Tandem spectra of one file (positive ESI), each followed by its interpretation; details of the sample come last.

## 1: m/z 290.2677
88.076: 17.3 (C4H10NO+)
107.082: 9.0
116.069: 10.5
122.080: 8.0
138.064: 11.4
139.123: 13.7
186.827: 8.8
203.105: 9.0
213.017: 8.0
214.917: 9.9
222.958: 8.2
236.047: 9.9
242.247: 100.0 (C15H32NO+ (loss of CH4O2))
256.920: 8.0
265.189: 7.8
288.135: 8.2
288.290: 8.4
290.272: 18.1 (C16H36NO3+ (precursor))
Ion formula C16H36NO3+; adduct and structure open. A better scan would help confirm this. Elutes at 268 s.

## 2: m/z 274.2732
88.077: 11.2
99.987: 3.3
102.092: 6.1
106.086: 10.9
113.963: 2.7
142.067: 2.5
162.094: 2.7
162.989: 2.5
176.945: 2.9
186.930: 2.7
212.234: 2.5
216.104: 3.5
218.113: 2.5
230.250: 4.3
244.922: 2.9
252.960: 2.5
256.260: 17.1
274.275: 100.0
Ion formula C16H36NO2+; adduct and structure open. Elutes at 261 s.

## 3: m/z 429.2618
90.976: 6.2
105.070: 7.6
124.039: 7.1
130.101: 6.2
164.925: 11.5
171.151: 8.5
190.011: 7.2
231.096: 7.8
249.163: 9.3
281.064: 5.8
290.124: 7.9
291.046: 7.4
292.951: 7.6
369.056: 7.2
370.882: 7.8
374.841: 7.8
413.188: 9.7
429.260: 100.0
Ion formula probably C24H38NaO5+. A better scan would help confirm this. Elutes at 265 s.

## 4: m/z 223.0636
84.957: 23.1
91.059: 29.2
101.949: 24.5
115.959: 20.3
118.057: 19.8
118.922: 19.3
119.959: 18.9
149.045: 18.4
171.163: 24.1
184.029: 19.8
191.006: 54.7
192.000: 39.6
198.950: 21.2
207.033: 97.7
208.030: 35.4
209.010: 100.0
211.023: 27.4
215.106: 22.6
Ion formula probably C9H19S3+. A better scan would help confirm this. Much of the strong signal is not assigned to this ion. Elutes at 271 s.

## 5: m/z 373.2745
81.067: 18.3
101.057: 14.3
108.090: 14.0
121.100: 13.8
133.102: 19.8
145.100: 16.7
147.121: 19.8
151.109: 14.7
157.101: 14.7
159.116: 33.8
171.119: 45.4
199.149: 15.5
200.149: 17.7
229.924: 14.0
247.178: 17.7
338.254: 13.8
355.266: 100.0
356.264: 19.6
Ion formula C24H37O3+; adduct and structure open. Much of the strong signal is not assigned to this ion. Elutes at 239 s.

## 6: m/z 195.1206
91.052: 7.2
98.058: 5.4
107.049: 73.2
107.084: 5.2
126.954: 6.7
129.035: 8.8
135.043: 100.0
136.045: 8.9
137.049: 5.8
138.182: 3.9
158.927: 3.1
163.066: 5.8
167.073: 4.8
Ion formula C11H16NO2+; adduct and structure open. The selected precursor is its M+1 isotope peak. Elutes at 283 s.

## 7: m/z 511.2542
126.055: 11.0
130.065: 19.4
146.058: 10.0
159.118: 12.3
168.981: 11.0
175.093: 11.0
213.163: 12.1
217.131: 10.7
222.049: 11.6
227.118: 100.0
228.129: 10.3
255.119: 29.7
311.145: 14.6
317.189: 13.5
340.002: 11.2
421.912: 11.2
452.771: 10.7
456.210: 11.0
Small ions: 159.118 C12H15+, 130.065 C9H8N+, 126.055 C6H8NO2+. Commonly read as 130.065 (indole methylene), though other structures fit. Formula: undetermined. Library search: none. Elutes at 224 s.

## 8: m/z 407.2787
143.084: 19.1
147.116: 34.4 (C11H15+)
197.132: 55.8 (C15H17+)
199.150: 20.8
213.163: 63.0 (C16H21+ (loss of C8H18O5))
225.165: 18.5
231.174: 21.4 (C16H23O+ (loss of C8H16O4))
243.137: 77.5
245.154: 24.5 (C16H21O2+ (loss of C8H18O3))
271.168: 25.0
307.241: 68.3 (C23H31+ (loss of CH8O5))
308.241: 25.0
325.249: 23.3
335.239: 44.8
336.237: 19.1
353.246: 100.0 (C24H33O2+ (loss of 3 H2O))
354.252: 20.6
371.259: 30.0 (C24H35O3+ (loss of 2 H2O))
Likely 3-alpha-7-beta-12-keto, CC(CCC(=O)O)C1CCC2C3C(O)CC4CC(O)CCC4(C)C3CC(=O)C12C (C24H38O5, [M+H]+). Likely class: Steroids and steroid derivatives. Elutes at 267 s.
Structure candidates for C24H38O5 [M+H]+, most likely first: 3-alpha-7-beta-12-keto, CC(CCC(=O)O)C1CCC2C3C(O)CC4CC(O)CCC4(C)C3CC(=O)C12C 0.79; CC(CCC(=O)O)C1CC(=O)C2C3CCC4CC(O)CCC4(C)C3CC(O)C12C 0.03; not listed 0.18

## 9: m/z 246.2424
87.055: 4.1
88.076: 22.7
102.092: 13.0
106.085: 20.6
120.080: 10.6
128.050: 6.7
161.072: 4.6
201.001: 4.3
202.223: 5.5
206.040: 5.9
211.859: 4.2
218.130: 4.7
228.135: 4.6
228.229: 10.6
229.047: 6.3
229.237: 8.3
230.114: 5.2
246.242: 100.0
Ion formula probably C14H32NO2+. Elutes at 218 s.

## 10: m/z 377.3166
86.098: 8.7
100.112: 37.1 (C6H14N+)
117.137: 20.7
191.117: 8.7 (C11H15N2O+ (loss of C12H26O))
219.171: 24.8
220.186: 9.1
222.907: 6.7
248.174: 20.2
257.147: 9.4
263.085: 10.8
265.193: 17.5
295.059: 7.3
304.227: 19.0 (C19H30NO2+ (loss of C4H11N))
321.254: 100.0 (C19H33N2O2+ (loss of C4H8))
322.259: 19.9
323.266: 8.8
375.205: 10.9
377.314: 44.5 (C23H41N2O2+ (precursor))
Ion C23H41N2O2+, likely [M+H]+ of C23H40N2O2; structure open. Elutes at 243 s.
Structure candidates for C23H40N2O2 [M+H]+, most likely first: CC(C)(C)c1cc(CCC(=O)NCCCCCCN)cc(C(C)(C)C)c1O 0.21; not listed 0.79

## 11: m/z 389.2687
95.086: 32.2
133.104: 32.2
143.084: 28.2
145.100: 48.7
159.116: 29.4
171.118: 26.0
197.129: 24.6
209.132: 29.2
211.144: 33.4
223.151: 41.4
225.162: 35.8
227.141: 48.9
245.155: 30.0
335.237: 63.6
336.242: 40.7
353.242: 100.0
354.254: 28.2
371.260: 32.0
Ion formula C24H37O4+; adduct and structure open. Elutes at 266 s.

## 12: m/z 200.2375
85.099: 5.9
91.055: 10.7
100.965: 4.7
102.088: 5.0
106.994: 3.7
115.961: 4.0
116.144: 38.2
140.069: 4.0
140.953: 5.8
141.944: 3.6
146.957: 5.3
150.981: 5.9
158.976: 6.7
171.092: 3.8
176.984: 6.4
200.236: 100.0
Ion formula probably C13H30N+. Elutes at 230 s.

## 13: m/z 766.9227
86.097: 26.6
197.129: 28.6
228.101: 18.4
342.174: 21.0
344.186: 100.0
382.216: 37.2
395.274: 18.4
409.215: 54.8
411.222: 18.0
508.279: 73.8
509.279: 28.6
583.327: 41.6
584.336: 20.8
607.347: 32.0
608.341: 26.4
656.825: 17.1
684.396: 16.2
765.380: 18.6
Small ions: 86.097 C5H12N+. Commonly read as 86.097 (leucine or isoleucine immonium), though other structures fit. Formula: undetermined. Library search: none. Elutes at 229 s.

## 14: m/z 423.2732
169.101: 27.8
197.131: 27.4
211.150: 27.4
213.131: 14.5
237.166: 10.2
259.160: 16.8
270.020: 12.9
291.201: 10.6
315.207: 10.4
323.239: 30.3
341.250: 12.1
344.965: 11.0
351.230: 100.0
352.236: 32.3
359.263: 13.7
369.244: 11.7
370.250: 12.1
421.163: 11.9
Ion formula C24H39O6+; adduct and structure open. Elutes at 239 s.

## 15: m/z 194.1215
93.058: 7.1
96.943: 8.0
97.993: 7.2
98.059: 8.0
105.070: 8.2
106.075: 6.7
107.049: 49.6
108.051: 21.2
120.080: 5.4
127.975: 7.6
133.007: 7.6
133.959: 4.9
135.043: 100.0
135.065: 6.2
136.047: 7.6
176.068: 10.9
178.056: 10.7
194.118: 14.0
Formula: undetermined. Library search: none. Elutes at 236 s.

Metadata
Acquired on: maXis
Study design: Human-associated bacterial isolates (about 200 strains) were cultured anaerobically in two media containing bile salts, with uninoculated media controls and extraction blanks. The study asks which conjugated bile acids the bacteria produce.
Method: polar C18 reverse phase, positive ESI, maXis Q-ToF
Run type: medium control
Extract: methanol
Time: 72 h anaerobic incubation
Title: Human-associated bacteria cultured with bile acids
